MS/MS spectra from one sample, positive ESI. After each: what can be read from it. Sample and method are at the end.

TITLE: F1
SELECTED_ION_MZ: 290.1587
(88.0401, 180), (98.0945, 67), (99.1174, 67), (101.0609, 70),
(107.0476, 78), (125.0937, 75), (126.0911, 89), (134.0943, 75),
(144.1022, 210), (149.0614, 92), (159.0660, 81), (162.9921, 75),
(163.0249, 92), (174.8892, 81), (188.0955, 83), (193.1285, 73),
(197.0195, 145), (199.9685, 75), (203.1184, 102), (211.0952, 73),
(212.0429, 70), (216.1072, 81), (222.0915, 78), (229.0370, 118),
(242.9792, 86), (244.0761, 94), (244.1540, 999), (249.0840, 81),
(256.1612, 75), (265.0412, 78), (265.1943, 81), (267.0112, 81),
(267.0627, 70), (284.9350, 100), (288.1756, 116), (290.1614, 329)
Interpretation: Composition C13H24NO6+; not identified further. This scan alone may not settle the call. Confidence 0.90. RT 2.3 min.
Peak formulas, by exact mass: 88.0401 = C3H6NO2+; 99.1174 = C7H15+; 126.0911 = C7H12NO+; 144.1022 = C7H14NO2+; 211.0952 = C11H15O4+; 244.1540 = C12H22NO4+; 290.1614 = C13H24NO6+ precursor

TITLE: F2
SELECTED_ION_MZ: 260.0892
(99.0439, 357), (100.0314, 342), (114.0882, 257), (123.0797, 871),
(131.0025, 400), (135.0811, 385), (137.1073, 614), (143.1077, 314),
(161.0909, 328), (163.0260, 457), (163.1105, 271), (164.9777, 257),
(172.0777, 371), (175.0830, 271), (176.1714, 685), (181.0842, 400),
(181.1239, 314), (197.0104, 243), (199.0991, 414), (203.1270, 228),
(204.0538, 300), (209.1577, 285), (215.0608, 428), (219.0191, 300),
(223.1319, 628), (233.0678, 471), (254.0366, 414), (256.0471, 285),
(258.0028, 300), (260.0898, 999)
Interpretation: Composition C12H15NNaO4+; not identified further. This ion alone may not settle the call. Much of the strong signal is not assigned to this ion. RT 2.6 min.

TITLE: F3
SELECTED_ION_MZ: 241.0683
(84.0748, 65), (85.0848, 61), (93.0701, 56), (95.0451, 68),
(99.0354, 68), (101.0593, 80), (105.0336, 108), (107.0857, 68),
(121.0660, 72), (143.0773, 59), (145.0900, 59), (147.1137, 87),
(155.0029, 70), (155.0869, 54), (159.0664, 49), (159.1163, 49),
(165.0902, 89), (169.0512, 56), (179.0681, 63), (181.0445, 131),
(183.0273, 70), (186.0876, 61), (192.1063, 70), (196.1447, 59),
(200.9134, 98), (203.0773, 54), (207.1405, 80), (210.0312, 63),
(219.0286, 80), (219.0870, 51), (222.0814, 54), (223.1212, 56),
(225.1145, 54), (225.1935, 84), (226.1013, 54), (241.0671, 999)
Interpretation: Ion formula probably C9H14NaO6+. RT 2.8 min.

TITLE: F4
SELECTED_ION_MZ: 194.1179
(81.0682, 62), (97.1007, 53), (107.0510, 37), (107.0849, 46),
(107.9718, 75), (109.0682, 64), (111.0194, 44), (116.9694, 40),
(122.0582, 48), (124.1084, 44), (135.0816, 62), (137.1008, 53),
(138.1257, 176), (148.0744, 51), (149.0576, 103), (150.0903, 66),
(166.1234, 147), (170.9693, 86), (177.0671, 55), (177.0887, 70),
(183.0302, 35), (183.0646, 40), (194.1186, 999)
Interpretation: Ion formula probably C11H16NO2+. RT 2.8 min.

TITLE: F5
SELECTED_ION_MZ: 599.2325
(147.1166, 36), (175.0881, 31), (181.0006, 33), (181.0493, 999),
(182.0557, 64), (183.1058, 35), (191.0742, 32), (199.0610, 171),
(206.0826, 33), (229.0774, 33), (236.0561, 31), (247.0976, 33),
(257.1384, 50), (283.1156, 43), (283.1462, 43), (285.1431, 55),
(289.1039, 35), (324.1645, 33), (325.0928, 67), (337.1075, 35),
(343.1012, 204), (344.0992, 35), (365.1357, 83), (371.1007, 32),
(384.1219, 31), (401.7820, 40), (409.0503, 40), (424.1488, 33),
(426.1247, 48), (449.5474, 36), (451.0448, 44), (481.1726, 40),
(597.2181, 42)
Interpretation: Ion formula probably C28H39O14+. This scan alone may not settle the call. Confidence 0.73. RT 2.9 min.
Structure candidates for C28H38O14 [M+H]+, most likely first: ligraminol B, COc1cc(C2OC(c3cc(OC)c(O)c(OC)c3)C(COC3OC(CO)C(O)C(O)C3O)C2CO)cc(OC)c1O 0.13; COc1cc(C2OC(c3cc(OC)c(OC4OC(CO)C(O)C(O)C4O)c(OC)c3)C(CO)C2CO)cc(OC)c1O 0.07; not listed 0.80
Peak formulas, by exact mass: 181.0493 = C9H9O4+; 257.1384 = C13H21O5+; 343.1012 = C15H19O9+

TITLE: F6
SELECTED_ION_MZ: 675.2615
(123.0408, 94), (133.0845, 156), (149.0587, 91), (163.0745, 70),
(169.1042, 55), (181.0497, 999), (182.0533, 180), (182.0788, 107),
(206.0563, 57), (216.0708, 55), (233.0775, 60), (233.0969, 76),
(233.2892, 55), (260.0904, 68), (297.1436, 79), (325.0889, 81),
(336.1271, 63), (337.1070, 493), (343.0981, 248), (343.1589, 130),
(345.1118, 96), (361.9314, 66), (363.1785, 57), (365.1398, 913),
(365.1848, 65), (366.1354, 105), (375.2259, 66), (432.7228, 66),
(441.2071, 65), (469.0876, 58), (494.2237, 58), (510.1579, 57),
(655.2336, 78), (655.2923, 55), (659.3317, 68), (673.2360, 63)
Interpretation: Ion formula probably C32H44NaO14+. Confidence 0.81. RT 3.4 min.
Peak formulas, by exact mass: 123.0408 = C5H8NaO2+; 149.0587 = C9H9O2+; 163.0745 = C10H11O2+; 181.0497 = C9H9O4+; 233.0775 = C11H14NaO4+; 325.0889 = C13H18NaO8+; 337.1070 = C20H17O5+; 343.0981 = C13H20NaO9+; 343.1589 = C13H27O10+; 345.1118 = C22H17O4+; 365.1398 = C13H26NaO10+; 441.2071 = C20H34NaO9+

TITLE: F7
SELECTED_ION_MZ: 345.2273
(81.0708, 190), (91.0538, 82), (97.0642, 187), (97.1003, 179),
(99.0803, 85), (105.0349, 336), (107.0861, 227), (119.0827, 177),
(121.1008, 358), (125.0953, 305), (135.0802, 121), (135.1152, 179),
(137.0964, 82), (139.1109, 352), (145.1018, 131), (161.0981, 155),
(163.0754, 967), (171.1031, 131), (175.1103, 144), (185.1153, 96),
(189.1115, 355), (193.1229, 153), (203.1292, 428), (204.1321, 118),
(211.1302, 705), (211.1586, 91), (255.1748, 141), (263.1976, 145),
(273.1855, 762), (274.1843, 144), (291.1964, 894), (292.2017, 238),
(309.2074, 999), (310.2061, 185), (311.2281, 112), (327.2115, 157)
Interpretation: Ion formula probably C18H33O6+. This scan alone may not settle the call. RT 3.7 min.

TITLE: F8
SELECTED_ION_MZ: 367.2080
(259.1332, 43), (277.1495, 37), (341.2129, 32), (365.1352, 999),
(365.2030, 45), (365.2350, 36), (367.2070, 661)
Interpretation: Ion formula probably C18H32NaO6+. This ion alone may not settle the call. RT 3.8 min.

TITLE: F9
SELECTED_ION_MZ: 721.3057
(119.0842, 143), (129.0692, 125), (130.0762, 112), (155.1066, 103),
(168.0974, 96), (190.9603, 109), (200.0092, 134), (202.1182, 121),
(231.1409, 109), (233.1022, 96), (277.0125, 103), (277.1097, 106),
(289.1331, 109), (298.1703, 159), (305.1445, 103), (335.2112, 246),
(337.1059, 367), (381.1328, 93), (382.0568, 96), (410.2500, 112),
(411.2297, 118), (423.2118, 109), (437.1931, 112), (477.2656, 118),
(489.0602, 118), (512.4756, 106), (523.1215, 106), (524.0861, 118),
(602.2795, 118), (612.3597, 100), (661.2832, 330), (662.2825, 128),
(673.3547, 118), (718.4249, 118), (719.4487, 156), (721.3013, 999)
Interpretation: Losses from the precursor: C2H4O2 to 661.2832. By mass alone: 155.1066 C9H15O2+, 129.0692 C10H9+. RT 5.0 min.

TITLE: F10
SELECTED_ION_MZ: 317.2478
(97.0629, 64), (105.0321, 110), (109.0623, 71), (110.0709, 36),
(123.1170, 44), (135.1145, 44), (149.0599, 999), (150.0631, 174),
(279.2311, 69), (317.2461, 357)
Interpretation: Ion formula probably C21H33O2+. Confidence 0.58. RT 5.1 min.
Peak formulas, by exact mass: 123.1170 = C9H15+; 149.0599 = C9H9O2+; 279.2311 = C18H31O2+; 317.2461 = C21H33O2+ precursor

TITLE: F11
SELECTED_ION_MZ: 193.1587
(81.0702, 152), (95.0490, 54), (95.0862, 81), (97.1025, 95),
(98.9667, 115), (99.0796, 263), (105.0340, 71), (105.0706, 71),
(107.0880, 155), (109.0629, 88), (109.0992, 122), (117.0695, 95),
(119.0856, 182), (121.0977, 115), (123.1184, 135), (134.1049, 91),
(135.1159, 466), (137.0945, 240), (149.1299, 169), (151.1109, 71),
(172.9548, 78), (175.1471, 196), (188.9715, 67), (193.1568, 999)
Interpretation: Losses from the precursor: H2O to 175.1471, C3H6 to 151.1109. By mass alone: 119.0856 C9H11+, 95.0490 C6H7O+, 81.0702 C6H9+. RT 5.7 min.

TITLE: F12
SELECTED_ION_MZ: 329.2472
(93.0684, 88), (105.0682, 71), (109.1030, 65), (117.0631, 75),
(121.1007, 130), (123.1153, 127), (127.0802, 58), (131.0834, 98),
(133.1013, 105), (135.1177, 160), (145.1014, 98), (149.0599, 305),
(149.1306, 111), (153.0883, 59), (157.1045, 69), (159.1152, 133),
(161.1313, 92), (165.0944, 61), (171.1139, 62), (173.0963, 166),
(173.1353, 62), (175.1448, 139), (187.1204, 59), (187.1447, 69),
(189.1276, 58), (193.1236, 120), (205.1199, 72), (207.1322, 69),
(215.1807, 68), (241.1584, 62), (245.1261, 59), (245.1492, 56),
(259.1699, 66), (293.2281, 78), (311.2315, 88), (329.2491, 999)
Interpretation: By mass alone: 145.1014 C11H13+, 133.1013 C10H13+, 121.1007 C9H13+. RT 7.1 min.

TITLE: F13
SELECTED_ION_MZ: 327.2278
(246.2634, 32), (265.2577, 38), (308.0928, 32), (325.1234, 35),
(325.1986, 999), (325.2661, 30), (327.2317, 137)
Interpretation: Composition C20H32NaO2+; not identified further. This ion alone may not settle the call. Much of the strong signal is not assigned to this ion. RT 7.2 min.

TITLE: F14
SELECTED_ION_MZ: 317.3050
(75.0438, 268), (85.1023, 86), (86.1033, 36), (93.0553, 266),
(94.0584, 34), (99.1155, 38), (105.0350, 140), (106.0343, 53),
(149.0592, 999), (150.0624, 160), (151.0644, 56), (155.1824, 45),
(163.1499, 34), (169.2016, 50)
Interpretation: Ion formula probably C19H41O3+. The call may need more than this one scan. RT 7.5 min.

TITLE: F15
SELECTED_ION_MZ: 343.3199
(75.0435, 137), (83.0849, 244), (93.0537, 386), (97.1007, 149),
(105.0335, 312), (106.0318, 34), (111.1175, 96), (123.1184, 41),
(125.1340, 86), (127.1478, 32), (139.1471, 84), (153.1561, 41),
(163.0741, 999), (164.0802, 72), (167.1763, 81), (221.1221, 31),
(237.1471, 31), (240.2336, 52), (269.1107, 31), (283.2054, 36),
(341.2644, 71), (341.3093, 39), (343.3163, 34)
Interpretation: Composition C21H43O3+; not identified further. This scan alone may not settle the call. RT 7.6 min.

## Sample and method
Source: Homo sapiens
MS platform: maXis
Preparation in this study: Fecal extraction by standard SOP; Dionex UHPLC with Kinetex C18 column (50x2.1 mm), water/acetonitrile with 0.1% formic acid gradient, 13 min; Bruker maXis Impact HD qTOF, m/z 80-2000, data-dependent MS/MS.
Material: feces
Data set: Danone fermentation study
